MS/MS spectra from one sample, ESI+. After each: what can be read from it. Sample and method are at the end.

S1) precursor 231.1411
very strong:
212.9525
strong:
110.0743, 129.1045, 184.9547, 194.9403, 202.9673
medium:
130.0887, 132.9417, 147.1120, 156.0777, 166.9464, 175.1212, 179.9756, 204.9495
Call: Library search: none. No formula scored well. It comes off at 48 s.

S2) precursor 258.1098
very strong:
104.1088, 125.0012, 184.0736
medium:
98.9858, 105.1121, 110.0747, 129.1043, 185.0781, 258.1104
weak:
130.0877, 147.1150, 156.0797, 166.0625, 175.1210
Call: Ion formula probably C8H21NO6P+. The call may need more than this one scan. It comes off at 67 s.
Annotated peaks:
  m/z 258.1104 C8H21NO6P+ (precursor)
  m/z 184.0736 C5H15NO4P+ (C3H6O2 lost)
  m/z 125.0012 C2H6O4P+ (C6H15NO2 lost)

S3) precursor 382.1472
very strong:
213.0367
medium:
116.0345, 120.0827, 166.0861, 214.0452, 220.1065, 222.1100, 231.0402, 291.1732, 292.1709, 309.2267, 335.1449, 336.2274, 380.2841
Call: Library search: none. No formula scored well. By mass alone: 116.0345 C4H6NO3+. It comes off at 458 s.

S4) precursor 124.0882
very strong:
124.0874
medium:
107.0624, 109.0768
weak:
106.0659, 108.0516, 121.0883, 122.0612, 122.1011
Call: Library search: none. No formula scored well. Mass differences fit NH3 to 107.0624. By mass alone: 109.0768 C6H9N2+. It comes off at 785 s.

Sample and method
Species: Cutibacterium acnes
Instrument: maXis
Preparation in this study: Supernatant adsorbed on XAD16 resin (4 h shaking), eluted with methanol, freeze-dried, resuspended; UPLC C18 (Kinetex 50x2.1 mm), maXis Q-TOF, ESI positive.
This injection: treatment: monoculture; material: culture supernatant XAD16 extract; medium: BHI liquid medium; strain: KPA171202; setting: anaerobic culture; method: C18 reversed phase, ESI positive, maXis Q-TOF
Dataset: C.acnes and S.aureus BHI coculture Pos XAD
